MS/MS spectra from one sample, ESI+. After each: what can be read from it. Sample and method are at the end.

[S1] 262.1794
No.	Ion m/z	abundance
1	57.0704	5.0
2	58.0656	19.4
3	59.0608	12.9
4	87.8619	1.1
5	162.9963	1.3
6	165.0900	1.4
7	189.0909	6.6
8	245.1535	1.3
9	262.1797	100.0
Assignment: Ion formula C16H24NO2+; adduct and structure open. This scan alone may not settle the call. (p = 0.97). Observed at 7.6 min.
Peaks:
57.0704 C4H9+
58.0656 C3H8N+
165.0900 C10H13O2+ (loss of C6H11N)
189.0909 C12H13O2+ (loss of C4H11N)
245.1535 C16H21O2+ (loss of NH3)
262.1797 precursor

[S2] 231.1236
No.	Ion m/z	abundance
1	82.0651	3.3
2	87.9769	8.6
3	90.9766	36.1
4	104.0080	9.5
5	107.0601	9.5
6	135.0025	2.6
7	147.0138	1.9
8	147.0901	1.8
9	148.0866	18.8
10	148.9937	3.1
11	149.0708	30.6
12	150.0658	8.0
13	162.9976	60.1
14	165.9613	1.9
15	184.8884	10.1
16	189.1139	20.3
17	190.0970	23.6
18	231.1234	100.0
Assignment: Ion formula C12H15N4O+; adduct and structure open. This scan alone may not settle the call. Observed at 7.6 min.

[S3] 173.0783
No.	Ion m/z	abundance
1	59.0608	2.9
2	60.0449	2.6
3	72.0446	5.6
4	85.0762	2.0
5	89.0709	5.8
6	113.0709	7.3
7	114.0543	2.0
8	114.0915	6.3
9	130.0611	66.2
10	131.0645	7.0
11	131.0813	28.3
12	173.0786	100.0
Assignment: By mass alone: 131.0813 C5H11N2O2+, 113.0709 C5H9N2O+. Observed at 7.4 min.

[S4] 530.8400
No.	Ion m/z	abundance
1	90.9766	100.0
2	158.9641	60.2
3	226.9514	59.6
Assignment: Reads as salt cluster ion (C5H9O12Cl2Na7K+). (p = 0.85). Observed at 7.4 min.

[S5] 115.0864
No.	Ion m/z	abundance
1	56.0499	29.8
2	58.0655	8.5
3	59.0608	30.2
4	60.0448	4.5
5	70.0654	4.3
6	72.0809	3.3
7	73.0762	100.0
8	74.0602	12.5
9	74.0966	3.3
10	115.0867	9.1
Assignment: C5H11N2O+; most likely C5H10N2O as [M+H]+. No structure assigned. (p = 0.89). Observed at 7.6 min.
Peaks:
56.0499 C3H6N+ (loss of C2H5NO)
58.0655 C3H8N+ (loss of C2H3NO)
59.0608 C2H7N2+ (loss of C3H4O)
60.0448 C2H6NO+ (loss of C3H5N)
70.0654 C4H8N+ (loss of CH3NO)
73.0762 C3H9N2+ (loss of C2H2O)
74.0602 C3H8NO+ (loss of C2H3N)
115.0867 precursor
Possible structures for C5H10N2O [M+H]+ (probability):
N-(1-aminopropylidene)acetamide, CCC(N)=NC(C)=O (10%)
N-ethanimidoyl-N-methylacetamide, CC(=N)N(C)C(C)=O (5%)
not listed (85%)

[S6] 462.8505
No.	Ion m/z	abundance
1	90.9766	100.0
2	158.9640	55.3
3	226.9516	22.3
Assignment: Reads as salt cluster ion (C4H8O10Cl2Na6K+). (p = 0.87). Observed at 7.5 min.

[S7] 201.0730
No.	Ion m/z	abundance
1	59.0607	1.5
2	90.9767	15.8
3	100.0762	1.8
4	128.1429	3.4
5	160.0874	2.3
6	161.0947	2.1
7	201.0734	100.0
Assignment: By mass alone: 59.0607 C2H7N2+. Observed at 7.4 min.

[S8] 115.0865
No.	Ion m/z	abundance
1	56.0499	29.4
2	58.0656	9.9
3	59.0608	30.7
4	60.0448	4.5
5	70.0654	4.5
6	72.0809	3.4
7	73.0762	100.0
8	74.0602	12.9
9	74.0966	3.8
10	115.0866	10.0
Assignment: C5H11N2O+; most likely C5H10N2O as [M+H]+. No structure assigned. (p = 0.89). Observed at 7.4 min.
Peaks:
56.0499 C3H6N+ (loss of C2H5NO)
58.0656 C3H8N+ (loss of C2H3NO)
59.0608 C2H7N2+ (loss of C3H4O)
60.0448 C2H6NO+ (loss of C3H5N)
70.0654 C4H8N+ (loss of CH3NO)
73.0762 C3H9N2+ (loss of C2H2O)
74.0602 C3H8NO+ (loss of C2H3N)
115.0866 precursor
Possible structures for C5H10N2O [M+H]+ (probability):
N-(1-aminopropylidene)acetamide, CCC(N)=NC(C)=O (10%)
N-ethanimidoyl-N-methylacetamide, CC(=N)N(C)C(C)=O (5%)
not listed (85%)

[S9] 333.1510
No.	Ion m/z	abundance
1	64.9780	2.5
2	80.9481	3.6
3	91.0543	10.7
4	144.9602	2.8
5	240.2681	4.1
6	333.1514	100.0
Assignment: Ion formula C13H26NaO8+; adduct and structure open. This ion alone may not settle the call. Observed at 7.6 min.

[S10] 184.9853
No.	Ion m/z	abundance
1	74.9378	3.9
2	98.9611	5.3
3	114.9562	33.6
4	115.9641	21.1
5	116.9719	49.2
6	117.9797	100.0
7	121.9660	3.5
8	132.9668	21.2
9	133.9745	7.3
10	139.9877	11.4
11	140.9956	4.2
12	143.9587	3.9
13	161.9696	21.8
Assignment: Likely inorganic or metal-containing ion. (p = 0.80). Observed at 7.6 min.

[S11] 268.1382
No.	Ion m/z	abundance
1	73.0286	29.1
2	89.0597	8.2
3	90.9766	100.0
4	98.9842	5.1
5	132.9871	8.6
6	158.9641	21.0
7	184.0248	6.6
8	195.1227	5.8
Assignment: By mass alone: 89.0597 C4H9O2+, 73.0286 C3H5O2+. Observed at 7.5 min.

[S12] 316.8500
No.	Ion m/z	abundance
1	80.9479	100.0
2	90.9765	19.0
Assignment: Likely inorganic or metal-containing ion. (p = 0.80). Observed at 7.6 min.

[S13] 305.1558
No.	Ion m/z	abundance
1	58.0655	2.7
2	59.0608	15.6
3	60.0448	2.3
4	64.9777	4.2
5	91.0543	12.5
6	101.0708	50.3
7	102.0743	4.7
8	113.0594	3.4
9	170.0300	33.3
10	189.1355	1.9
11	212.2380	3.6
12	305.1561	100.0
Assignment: Ion formula probably C12H26NaO7+. This ion alone may not settle the call. Observed at 7.5 min.

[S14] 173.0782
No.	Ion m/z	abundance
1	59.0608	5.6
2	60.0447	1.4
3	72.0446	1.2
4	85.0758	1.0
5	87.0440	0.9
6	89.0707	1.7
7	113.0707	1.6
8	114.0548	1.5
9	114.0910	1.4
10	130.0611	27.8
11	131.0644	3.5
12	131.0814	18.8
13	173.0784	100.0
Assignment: By mass alone: 131.0814 C5H11N2O2+, 114.0548 C5H8NO2+, 113.0707 C5H9N2O+. Observed at 7.6 min.

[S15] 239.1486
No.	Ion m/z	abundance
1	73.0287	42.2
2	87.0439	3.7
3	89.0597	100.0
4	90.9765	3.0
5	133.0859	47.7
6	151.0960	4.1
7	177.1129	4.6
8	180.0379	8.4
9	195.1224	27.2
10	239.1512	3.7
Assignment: Likely pentaethylene glycol, OCCOCCOCCOCCOCCO (C10H22O6, [M+H]+). Likely class: Organooxygen compounds. (p = 0.88). Observed at 7.4 min.
Peaks:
73.0287 C3H5O2+ (loss of C7H18O4)
89.0597 C4H9O2+ (piece *CCOCCO)
133.0859 C6H13O3+ (piece *CCOCCOCCO)
151.0960 C6H15O4+ (piece *OCCOCCOCCO)
177.1129 C8H17O4+ (piece *CCOCCOCCOCCO)
195.1224 C8H19O5+ (loss of C2H4O)
239.1512 precursor
Possible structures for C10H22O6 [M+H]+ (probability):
pentaethylene glycol, OCCOCCOCCOCCOCCO (88%)
not listed (12%)

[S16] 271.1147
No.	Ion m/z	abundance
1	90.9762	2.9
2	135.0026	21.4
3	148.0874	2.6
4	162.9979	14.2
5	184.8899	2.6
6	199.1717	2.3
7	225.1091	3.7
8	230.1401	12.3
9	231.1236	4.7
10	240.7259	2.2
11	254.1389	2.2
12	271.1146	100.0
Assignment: Likely inorganic or metal-containing ion. This scan alone may not settle the call. (p = 0.78). Observed at 7.6 min.

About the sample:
Source given for the study: environmental samples
Instrument: Q Exactive
Preparation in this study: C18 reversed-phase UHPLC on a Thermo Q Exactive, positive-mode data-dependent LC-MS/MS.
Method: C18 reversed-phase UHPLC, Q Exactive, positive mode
Dataset: EMP 500 Metabolomics
MassIVE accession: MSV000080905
